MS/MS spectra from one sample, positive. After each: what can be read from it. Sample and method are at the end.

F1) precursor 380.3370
53.0028 / 6% C3HO+; 55.0548 / 8% C4H7+; 57.0707 / 88% C4H9+; 58.0510 / 4%; 67.0549 / 4%; 69.0703 / 9% C5H9+; 71.0864 / 45% C5H11+; 82.0060 / 4%; 85.1017 / 17% C6H13+; 89.0604 / 100%; 107.0711 / 5% C4H11O3+; 111.0471 / 4%; 130.0872 / 4%
Call: [M+NH4]+ of C20H42O5; a weak lead is 3,6,9,12-Tetraoxatetracosan-1-ol, CCCCCCCCCCCCOCCOCCOCCOCCO or something close to it. Likely class: Organooxygen compounds. tR 1637 s.
Possible structures for C20H42O5 [M+NH4]+ (probability): 3,6,9,12-Tetraoxatetracosan-1-ol, CCCCCCCCCCCCOCCOCCOCCOCCO, p=0.64; 2-[2-[2-[2-(10-methylundecoxy)ethoxy]ethoxy]ethoxy]ethanol, CC(C)CCCCCCCCCOCCOCCOCCOCCO, p=0.03; none of these, p=0.33

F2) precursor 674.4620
55.0548 / 7% C4H7+; 71.0496 / 7% C4H7O+; 75.9990 / 6%; 83.0497 / 10% C5H7O+; 91.0544 / 23% C7H7+; 102.9866 / 5%; 107.0497 / 97% C7H7O+; 114.9043 / 5%; 119.0495 / 6% C8H7O+; 147.0807 / 58% C10H11O+; 149.0603 / 10% C9H9O2+; 156.9544 / 25%; 161.1635 / 6%; 163.1119 / 100% C11H15O+; 164.1160 / 7%; 203.1431 / 11% C14H19O+; 219.1744 / 13% C15H23O+; 267.1232 / 33% C14H19O5+; 323.1852 / 28% C18H27O5+; 415.1774 / 7%
Call: Tentatively CC(C)(C)c1cc(CCC(=O)OCC(CO)(CO)COC(=O)CCc2cc(C(C)(C)C)c(O)c(C(C)(C)C)c2)cc(C(C)(C)C)c1O (C39H60O8, [M+NH4]+). Likely class: Benzene and substituted derivatives. tR 1637 s.
Possible structures for C39H60O8 [M+NH4]+ (probability): CC(C)(C)c1cc(CCC(=O)OCC(CO)(CO)COC(=O)CCc2cc(C(C)(C)C)c(O)c(C(C)(C)C)c2)cc(C(C)(C)C)c1O, p=0.58; CC(C)(C)c1cc(CCC(=O)OCC(C)(COC(=O)CCc2cc(C(C)(C)C)c(O)c(C(C)(C)C)c2)C(O)O)cc(C(C)(C)C)c1O, p=0.03; none of these, p=0.39

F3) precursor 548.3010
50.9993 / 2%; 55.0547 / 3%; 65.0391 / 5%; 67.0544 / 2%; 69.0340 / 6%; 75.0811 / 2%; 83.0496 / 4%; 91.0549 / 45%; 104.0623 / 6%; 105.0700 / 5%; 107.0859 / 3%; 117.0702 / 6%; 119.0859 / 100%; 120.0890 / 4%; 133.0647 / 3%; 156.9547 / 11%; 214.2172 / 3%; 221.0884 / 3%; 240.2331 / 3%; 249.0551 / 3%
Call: Formula candidates: C33H42NO6+ 0.63. Under C33H42NO6+: main product ions: 119.0859 C9H11+, 117.0702 C9H9+, 105.0700 C8H9+, 91.0549 C7H7+, 69.0340 C4H5O+, 65.0391 C5H5+. tR 1639 s.

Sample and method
Acquired on: Thermo-Fisher Q-Orbitrap MS/MS
Preparation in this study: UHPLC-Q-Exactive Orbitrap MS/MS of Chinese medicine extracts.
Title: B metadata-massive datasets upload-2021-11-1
